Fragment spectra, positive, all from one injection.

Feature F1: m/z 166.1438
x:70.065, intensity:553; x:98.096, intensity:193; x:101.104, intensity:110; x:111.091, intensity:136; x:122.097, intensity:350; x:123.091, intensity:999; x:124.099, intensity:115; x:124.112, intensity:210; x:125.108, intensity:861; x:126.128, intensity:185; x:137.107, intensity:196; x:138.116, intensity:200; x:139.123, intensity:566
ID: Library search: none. Formula: undetermined. It comes off at 12.3 min.

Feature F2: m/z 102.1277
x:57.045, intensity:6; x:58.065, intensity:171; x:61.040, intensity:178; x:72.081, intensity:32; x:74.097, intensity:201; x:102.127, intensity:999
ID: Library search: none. Formula: undetermined. Low-mass fragments fit 74.097 C4H12N+, 72.081 C4H10N+, 58.065 C3H8N+. It comes off at 11.0 min.

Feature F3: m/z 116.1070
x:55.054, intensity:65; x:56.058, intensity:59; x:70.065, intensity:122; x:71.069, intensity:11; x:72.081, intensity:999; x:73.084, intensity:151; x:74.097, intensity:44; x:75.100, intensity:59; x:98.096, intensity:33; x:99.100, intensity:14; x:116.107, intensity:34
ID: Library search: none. Formula: undetermined. Low-mass fragments fit 72.081 C4H10N+, 70.065 C4H8N+, 55.054 C4H7+. It comes off at 10.5 min.

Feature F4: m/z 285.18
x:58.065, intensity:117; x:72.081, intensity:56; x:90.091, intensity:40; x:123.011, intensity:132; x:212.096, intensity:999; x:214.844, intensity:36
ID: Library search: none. Formula: undetermined. Low-mass fragments fit 72.081 C4H10N+, 58.065 C3H8N+. It comes off at 14.3 min.

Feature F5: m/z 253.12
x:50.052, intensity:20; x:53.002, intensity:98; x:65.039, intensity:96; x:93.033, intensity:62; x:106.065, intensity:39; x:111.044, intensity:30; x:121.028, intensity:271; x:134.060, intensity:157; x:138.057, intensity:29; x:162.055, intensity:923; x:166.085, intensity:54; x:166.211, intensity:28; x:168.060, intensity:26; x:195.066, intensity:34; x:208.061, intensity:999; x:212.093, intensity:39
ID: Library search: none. Formula: undetermined. Low-mass fragments fit 93.033 C6H5O+, 65.039 C5H5+. It comes off at 12.5 min.

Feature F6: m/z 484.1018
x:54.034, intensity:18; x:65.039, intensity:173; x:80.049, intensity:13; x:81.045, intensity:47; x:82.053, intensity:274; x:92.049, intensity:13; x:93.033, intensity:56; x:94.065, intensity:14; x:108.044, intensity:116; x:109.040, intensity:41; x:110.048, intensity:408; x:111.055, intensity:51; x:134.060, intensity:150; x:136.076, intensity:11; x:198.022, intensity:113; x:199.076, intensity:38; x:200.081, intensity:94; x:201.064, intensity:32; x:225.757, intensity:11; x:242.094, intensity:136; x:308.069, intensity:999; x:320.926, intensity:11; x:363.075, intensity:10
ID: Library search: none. Formula: undetermined. Low-mass fragments fit 134.060 C8H8NO+, 108.044 C6H6NO+, 65.039 C5H5+. It comes off at 11.2 min.

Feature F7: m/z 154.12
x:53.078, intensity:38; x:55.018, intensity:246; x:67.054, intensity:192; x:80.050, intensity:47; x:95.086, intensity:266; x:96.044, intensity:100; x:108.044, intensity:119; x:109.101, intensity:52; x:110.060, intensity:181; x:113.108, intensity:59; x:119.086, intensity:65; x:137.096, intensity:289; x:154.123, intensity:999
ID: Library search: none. Formula: undetermined. Low-mass fragments fit 80.050 C5H6N+. It comes off at 8.8 min.

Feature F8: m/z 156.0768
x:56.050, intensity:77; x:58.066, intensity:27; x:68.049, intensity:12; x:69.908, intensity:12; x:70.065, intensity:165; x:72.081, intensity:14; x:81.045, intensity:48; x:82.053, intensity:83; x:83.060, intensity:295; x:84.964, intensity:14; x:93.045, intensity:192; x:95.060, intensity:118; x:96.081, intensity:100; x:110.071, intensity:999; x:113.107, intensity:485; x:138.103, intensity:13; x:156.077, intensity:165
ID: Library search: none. Formula: undetermined. Low-mass fragments fit 110.071 C5H8N3+, 93.045 C5H5N2+, 83.060 C4H7N2+. Commonly read as 110.071 (histidine immonium), though other structures fit. It comes off at 14.6 min.

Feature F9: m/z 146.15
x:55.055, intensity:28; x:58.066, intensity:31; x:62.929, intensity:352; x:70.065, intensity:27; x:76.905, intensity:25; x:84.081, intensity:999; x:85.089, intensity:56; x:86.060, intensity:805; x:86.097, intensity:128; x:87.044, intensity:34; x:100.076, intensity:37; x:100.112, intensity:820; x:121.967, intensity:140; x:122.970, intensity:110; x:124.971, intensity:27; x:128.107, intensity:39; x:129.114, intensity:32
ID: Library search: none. Formula: undetermined. It comes off at 8.9 min.

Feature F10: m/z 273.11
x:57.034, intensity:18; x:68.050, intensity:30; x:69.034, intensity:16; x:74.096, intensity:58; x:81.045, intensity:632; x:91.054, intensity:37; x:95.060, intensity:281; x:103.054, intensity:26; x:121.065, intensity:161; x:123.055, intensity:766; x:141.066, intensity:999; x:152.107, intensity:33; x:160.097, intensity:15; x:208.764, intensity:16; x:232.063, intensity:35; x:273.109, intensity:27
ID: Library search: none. Formula: undetermined. Low-mass fragments fit 141.066 C6H9N2O2+, 123.055 C6H7N2O+, 81.045 C4H5N2+. It comes off at 10.4 min.

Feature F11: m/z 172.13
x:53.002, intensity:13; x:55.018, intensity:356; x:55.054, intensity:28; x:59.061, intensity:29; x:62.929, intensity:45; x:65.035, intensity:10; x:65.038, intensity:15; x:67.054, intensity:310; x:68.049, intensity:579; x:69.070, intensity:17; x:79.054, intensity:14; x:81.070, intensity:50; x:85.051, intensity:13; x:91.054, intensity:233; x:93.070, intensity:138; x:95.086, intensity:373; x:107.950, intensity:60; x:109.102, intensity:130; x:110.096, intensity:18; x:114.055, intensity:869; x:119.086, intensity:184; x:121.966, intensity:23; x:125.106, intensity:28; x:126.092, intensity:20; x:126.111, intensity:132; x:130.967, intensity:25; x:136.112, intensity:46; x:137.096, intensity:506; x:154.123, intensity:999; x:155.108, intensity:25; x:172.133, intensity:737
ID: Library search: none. Formula: undetermined. It comes off at 9.2 min.

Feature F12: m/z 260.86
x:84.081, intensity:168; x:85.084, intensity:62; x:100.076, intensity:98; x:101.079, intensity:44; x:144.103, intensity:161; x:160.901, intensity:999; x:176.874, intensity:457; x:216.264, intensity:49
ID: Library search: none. Formula: undetermined. It comes off at 14.9 min.

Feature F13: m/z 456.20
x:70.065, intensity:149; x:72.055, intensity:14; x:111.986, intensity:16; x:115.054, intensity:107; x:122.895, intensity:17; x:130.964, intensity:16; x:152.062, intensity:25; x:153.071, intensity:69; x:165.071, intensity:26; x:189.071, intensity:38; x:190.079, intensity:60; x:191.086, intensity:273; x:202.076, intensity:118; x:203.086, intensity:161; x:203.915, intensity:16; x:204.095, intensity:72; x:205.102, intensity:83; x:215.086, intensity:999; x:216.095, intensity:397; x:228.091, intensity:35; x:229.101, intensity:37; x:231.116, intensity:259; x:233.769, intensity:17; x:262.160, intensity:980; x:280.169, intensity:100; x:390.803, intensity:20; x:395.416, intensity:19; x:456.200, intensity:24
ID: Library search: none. Formula: undetermined. Low-mass fragments fit 115.054 C9H7+, 70.065 C4H8N+. It comes off at 9.2 min.

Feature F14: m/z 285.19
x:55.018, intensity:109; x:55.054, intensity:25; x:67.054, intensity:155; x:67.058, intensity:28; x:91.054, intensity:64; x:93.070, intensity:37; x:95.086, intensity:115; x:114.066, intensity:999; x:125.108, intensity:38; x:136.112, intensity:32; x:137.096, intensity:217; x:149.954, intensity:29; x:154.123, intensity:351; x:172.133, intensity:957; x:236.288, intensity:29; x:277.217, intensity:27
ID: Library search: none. Formula: undetermined. Low-mass fragments fit 172.133 C9H18NO2+, 137.096 C9H13O+, 114.066 C4H8N3O+. It comes off at 8.9 min.

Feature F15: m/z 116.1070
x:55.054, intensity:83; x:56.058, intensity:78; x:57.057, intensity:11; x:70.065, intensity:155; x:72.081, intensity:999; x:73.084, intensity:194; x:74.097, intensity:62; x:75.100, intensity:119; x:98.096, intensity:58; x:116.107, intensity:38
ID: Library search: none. Formula: undetermined. Low-mass fragments fit 72.081 C4H10N+, 70.065 C4H8N+, 55.054 C4H7+. Commonly read as 70.065 (proline immonium), though other structures fit. It comes off at 12.4 min.

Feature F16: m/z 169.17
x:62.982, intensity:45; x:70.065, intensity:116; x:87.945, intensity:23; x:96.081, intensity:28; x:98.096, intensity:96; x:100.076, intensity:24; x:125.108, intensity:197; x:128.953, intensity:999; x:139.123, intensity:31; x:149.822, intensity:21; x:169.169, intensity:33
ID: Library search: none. Formula: undetermined. Low-mass fragments fit 125.108 C7H13N2+, 98.096 C6H12N+, 70.065 C4H8N+. It comes off at 13.2 min.

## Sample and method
Mass spectrometer: Q Exactive
Run type: pooled QC
Method: pHILIC, Q Exactive, positive mode MS/MS
Study: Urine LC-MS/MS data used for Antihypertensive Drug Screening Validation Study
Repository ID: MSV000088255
